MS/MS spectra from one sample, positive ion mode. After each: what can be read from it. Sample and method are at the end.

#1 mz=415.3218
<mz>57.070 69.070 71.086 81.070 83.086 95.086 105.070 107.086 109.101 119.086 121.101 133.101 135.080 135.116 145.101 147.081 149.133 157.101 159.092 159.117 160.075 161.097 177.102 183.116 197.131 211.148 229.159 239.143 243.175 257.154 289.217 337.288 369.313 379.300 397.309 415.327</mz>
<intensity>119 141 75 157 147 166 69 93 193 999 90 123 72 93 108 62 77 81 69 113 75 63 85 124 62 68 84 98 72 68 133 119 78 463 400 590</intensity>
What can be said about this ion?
Precursor loses 2 H2O to 379.300. Formula candidates: C27H43O3+ (89% of fragment height). Assuming C27H43O3+: fragment formulas: 397.309 C27H41O2+, 379.300 C27H39O+, 337.288 C25H37+, 289.217 C19H29O2+, 257.154 C17H21O2+, 243.175 C17H23O+, 229.159 C16H21O+, 211.148 C16H19+, 183.116 C14H15+, 161.097 C11H13O+, 157.101 C12H13+, 147.081 C10H11O+, 135.080 C9H11O+, 119.086 C9H11+, 109.101 C8H13+, 107.086 C8H11+, 105.070 C8H9+, 95.086 C7H11+, 83.086 C6H11+, 81.070 C6H9+, 71.086 C5H11+, 69.070 C5H9+, 57.070 C4H9+. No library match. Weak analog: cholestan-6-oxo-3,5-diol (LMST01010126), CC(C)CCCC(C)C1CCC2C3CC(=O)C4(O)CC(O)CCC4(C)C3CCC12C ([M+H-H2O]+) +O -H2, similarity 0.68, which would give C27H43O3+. Elutes at 8.0 min.

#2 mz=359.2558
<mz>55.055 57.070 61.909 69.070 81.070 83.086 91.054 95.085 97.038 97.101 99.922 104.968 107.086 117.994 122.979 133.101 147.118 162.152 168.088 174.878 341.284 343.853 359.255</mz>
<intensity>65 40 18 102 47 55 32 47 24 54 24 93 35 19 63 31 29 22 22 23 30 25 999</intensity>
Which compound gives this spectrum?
Likely formula C21H36O3 ([M+Na]+, ion C21H36NaO3+). Another ion of the same compound would help confirm this. Elutes at 8.1 min.
Peaks: 55.055 C4H7+; 57.070 C4H9+; 69.070 C5H9+; 81.070 C6H9+; 83.086 C6H11+; 91.054 C7H7+; 95.085 C7H11+; 97.101 C7H13+; 107.086 C8H11+; 359.255 C21H36NaO3+ precursor

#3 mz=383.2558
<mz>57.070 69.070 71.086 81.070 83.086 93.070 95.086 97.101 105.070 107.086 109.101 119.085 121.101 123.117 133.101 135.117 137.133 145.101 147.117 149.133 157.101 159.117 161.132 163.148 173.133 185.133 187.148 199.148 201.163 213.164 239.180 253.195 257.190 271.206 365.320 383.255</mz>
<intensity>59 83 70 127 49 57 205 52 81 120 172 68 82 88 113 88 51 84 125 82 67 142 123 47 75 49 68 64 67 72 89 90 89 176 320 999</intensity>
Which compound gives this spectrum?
Fragments with one fitting formula: 173.133 C13H17+, 163.148 C12H19+, 161.132 C12H17+, 157.101 C12H13+, 137.133 C10H17+, 119.085 C9H11+, 109.101 C8H13+, 107.086 C8H11+, 105.070 C8H9+, 97.101 C7H13+, 95.086 C7H11+, 93.070 C7H9+, 83.086 C6H11+, 81.070 C6H9+, 71.086 C5H11+, 69.070 C5H9+, 57.070 C4H9+. No confident formula. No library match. Elutes at 8.1 min.

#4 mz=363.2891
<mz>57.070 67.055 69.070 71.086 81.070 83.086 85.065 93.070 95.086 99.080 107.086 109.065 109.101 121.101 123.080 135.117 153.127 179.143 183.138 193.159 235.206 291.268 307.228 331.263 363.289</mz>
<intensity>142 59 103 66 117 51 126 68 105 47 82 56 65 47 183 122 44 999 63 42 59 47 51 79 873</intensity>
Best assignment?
Tentatively methyl 11-(3,4-dimethyl-5-pentylfuran-2-yl)undec-10-enoate, CCCCCc1oc(C=CCCCCCCCCC(=O)OC)c(C)c1C or a related isomer (C23H38O3, [M+H]+). Elutes at 8.0 min.
Structure candidates for C23H38O3 [M+H]+, most likely first: methyl 11-(3,4-dimethyl-5-pentylfuran-2-yl)undec-10-enoate, CCCCCc1oc(C=CCCCCCCCCC(=O)OC)c(C)c1C: 55%; not listed: 45%
Peaks: 57.070 C4H9+; 67.055 C5H7+; 69.070 C5H9+; 71.086 C5H11+; 81.070 C6H9+; 83.086 C6H11+; 85.065 C5H9O+; 93.070 C7H9+; 95.086 C7H11+; 99.080 C6H11O+; 107.086 C8H11+; 109.065 C7H9O+; 109.101 C8H13+; 123.080 C8H11O+; 153.127 C10H17O+; 179.143 C12H19O+ (loss of C11H20O2); 183.138 C11H19O2+ (loss of C12H20O); 193.159 C13H21O+ (loss of C10H18O2); 235.206 C16H27O+ (loss of C7H12O2); 291.268 C20H35O+ (loss of C3H4O2); 307.228 C19H31O3+ (loss of C4H8); 331.263 C22H35O2+ (loss of CH4O); 363.289 C23H39O3+ precursor

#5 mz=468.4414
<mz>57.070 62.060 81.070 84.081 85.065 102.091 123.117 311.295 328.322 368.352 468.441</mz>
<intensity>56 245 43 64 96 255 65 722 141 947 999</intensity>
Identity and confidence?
[M+H]+ of C29H57NO3; probably CCCCCCCCCCCCCCCCCC(=O)OCCN1C(C)(C)CC(O)CC1(C)C or a near isomer. Likely class: Fatty Acyls. Elutes at 8.1 min.
Structure candidates for C29H57NO3 [M+H]+, most likely first: CCCCCCCCCCCCCCCCCC(=O)OCCN1C(C)(C)CC(O)CC1(C)C: 72%; not listed: 28%
Peaks: 57.070 C4H9+; 62.060 C2H8NO+; 81.070 C6H9+; 84.081 C5H10N+; 85.065 C5H9O+; 102.091 C5H12NO+; 311.295 C20H39O2+ (loss of C9H19NO); 328.322 C20H42NO2+ (loss of C9H16O); 368.352 C23H46NO2+ (loss of C6H12O); 468.441 C29H58NO3+ precursor

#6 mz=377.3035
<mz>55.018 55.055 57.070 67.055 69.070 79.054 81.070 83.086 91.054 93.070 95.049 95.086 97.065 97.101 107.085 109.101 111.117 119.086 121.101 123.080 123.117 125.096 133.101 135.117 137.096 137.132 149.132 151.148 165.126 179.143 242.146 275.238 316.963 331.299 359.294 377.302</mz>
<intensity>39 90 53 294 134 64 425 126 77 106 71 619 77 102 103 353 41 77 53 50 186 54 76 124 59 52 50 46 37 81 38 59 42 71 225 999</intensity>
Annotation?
Precursor loses CH2O2 to 331.299. Fragments with one fitting formula: 151.148 C11H19+, 137.132 C10H17+, 137.096 C9H13O+, 125.096 C8H13O+, 123.080 C8H11O+, 119.086 C9H11+, 111.117 C8H15+, 109.101 C8H13+, 107.085 C8H11+, 97.101 C7H13+, 97.065 C6H9O+, 95.086 C7H11+, 95.049 C6H7O+, 93.070 C7H9+, 91.054 C7H7+, 83.086 C6H11+, 81.070 C6H9+, 79.054 C6H7+, 69.070 C5H9+, 67.055 C5H7+, 57.070 C4H9+. No confident formula. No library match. Elutes at 8.0 min.

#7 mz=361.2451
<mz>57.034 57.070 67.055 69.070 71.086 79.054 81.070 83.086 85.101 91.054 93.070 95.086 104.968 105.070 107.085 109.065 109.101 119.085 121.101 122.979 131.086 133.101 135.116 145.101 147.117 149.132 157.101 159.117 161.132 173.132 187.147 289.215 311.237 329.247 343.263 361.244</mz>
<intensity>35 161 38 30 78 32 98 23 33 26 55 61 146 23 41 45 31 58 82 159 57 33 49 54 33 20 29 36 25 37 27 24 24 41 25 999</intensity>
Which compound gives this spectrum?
Fragments with one fitting formula: 161.132 C12H17+, 157.101 C12H13+, 119.085 C9H11+, 109.101 C8H13+, 109.065 C7H9O+, 107.085 C8H11+, 105.070 C8H9+, 95.086 C7H11+, 93.070 C7H9+, 91.054 C7H7+, 85.101 C6H13+, 83.086 C6H11+, 81.070 C6H9+, 79.054 C6H7+, 71.086 C5H11+, 69.070 C5H9+, 67.055 C5H7+, 57.034 C3H5O+. No confident formula. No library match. Elutes at 8.1 min.

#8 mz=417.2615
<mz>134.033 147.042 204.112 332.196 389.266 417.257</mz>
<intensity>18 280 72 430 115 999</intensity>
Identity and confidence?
Precursor loses CO to 389.266. Formula candidates: C23H38NaO5+ (62% of fragment height). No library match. Elutes at 8.0 min.

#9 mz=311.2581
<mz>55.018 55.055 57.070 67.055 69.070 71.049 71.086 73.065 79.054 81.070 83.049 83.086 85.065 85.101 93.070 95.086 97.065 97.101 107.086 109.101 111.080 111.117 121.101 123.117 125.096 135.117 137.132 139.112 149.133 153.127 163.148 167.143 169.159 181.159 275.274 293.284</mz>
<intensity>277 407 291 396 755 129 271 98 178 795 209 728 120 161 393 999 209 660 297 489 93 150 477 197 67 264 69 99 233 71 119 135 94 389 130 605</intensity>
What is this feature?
Tentatively the lipid MG 16:1 (C19H36O4, [M+H-H2O]+). Elutes at 7.9 min.
Peaks: 55.018 C3H3O+; 55.055 C4H7+; 57.070 C4H9+; 67.055 C5H7+; 69.070 C5H9+; 71.049 C4H7O+; 71.086 C5H11+; 73.065 C4H9O+; 79.054 C6H7+; 81.070 C6H9+; 83.049 C5H7O+; 83.086 C6H11+; 85.065 C5H9O+; 85.101 C6H13+; 93.070 C7H9+; 95.086 C7H11+; 97.065 C6H9O+; 97.101 C7H13+; 107.086 C8H11+; 109.101 C8H13+; 111.080 C7H11O+; 111.117 C8H15+; 125.096 C8H13O+ (loss of C11H22O2); 137.132 C10H17+ (loss of C9H18O3); 139.112 C9H15O+ (loss of C10H20O2); 153.127 C10H17O+ (loss of C9H18O2); 163.148 C12H19+ (loss of C7H16O3); 167.143 C11H19O+ (loss of C8H16O2); 169.159 C11H21O+ (loss of C8H14O2); 181.159 C12H21O+ (loss of C7H14O2)

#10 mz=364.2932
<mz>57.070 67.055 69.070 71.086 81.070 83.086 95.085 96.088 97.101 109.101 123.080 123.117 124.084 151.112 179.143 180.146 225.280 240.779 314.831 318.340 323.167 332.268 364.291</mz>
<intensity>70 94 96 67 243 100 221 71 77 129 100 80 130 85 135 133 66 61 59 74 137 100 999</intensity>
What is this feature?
Precursor loses CH4O to 332.268. Fragments with one fitting formula: 151.112 C10H15O+, 123.080 C8H11O+, 109.101 C8H13+, 97.101 C7H13+, 95.085 C7H11+, 83.086 C6H11+, 81.070 C6H9+, 71.086 C5H11+, 67.055 C5H7+, 57.070 C4H9+. No confident formula. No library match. Elutes at 8.1 min.

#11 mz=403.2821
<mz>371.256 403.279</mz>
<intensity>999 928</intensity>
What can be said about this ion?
Precursor loses CH4O to 371.256. Formula candidates: C23H40NaO4+ (64% of fragment height). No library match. Elutes at 8.0 min.

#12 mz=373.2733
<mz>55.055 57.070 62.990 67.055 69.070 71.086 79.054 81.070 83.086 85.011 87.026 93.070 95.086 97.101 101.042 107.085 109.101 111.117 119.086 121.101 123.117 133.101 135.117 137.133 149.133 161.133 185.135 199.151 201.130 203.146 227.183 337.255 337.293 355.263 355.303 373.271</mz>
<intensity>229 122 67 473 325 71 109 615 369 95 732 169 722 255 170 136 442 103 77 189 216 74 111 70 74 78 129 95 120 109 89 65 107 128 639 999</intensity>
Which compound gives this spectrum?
Precursor loses H2O to 355.263. Fragments with one fitting formula: 161.133 C12H17+, 137.133 C10H17+, 119.086 C9H11+, 111.117 C8H15+, 109.101 C8H13+, 107.085 C8H11+, 97.101 C7H13+, 95.086 C7H11+, 93.070 C7H9+, 83.086 C6H11+, 81.070 C6H9+, 79.054 C6H7+, 71.086 C5H11+, 69.070 C5H9+, 67.055 C5H7+, 57.070 C4H9+. No confident formula. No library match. Elutes at 8.0 min.

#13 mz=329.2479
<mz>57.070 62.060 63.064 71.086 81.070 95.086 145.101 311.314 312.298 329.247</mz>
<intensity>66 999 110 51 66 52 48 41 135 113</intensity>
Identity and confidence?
The ion is C22H33O2+. Some main peaks are unassigned, so the spectrum may be mixed. Elutes at 8.1 min.

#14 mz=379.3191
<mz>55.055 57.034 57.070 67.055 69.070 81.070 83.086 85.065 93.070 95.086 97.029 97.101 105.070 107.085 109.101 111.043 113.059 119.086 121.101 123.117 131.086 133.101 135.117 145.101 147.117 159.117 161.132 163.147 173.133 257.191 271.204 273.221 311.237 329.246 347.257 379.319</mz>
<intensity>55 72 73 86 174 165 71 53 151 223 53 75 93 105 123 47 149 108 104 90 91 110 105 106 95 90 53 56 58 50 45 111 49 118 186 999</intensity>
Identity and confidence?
Fragments with one fitting formula: 119.086 C9H11+, 113.059 C6H9O2+, 109.101 C8H13+, 107.085 C8H11+, 105.070 C8H9+, 97.101 C7H13+, 97.029 C5H5O2+, 95.086 C7H11+, 93.070 C7H9+, 85.065 C5H9O+, 83.086 C6H11+, 81.070 C6H9+, 69.070 C5H9+, 67.055 C5H7+, 57.070 C4H9+, 57.034 C3H5O+, 55.055 C4H7+. No confident formula. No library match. Elutes at 8.0 min.

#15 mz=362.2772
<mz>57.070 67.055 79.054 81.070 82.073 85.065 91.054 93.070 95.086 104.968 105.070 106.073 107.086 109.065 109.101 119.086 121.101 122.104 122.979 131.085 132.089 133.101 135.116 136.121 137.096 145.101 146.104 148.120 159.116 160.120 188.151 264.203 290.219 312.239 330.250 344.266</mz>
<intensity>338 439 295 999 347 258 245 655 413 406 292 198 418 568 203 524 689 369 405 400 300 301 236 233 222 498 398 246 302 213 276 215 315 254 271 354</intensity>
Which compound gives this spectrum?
Best ion formula, uncertain: C23H37O3+. What was isolated is the M+1 isotope of that ion. Elutes at 8.1 min.

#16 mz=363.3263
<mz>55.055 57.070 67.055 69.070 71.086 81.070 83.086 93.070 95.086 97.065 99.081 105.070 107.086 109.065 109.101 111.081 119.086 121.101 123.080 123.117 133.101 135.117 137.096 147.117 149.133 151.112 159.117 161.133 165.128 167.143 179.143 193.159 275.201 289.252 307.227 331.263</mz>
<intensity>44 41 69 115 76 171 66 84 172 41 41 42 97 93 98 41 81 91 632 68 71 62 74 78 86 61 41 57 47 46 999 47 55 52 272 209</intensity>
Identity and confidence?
Tentatively the lipid FA 24:3 (C24H42O2, [M+H]+). Elutes at 8.1 min.
Peaks: 55.055 C4H7+; 57.070 C4H9+; 67.055 C5H7+; 69.070 C5H9+; 71.086 C5H11+; 81.070 C6H9+; 83.086 C6H11+; 93.070 C7H9+; 95.086 C7H11+; 97.065 C6H9O+; 99.081 C6H11O+; 105.070 C8H9+; 107.086 C8H11+; 109.065 C7H9O+; 109.101 C8H13+; 111.081 C7H11O+; 119.086 C9H11+; 123.080 C8H11O+; 137.096 C9H13O+; 151.112 C10H15O+; 161.133 C12H17+; 165.128 C11H17O+ (loss of C13H26O); 167.143 C11H19O+ (loss of C13H24O); 179.143 C12H19O+ (loss of C12H24O); 193.159 C13H21O+ (loss of C11H22O); 289.252 C20H33O+ (loss of C4H10O)

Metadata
Source given for the study: environmental samples
Instrument: Q Exactive
Run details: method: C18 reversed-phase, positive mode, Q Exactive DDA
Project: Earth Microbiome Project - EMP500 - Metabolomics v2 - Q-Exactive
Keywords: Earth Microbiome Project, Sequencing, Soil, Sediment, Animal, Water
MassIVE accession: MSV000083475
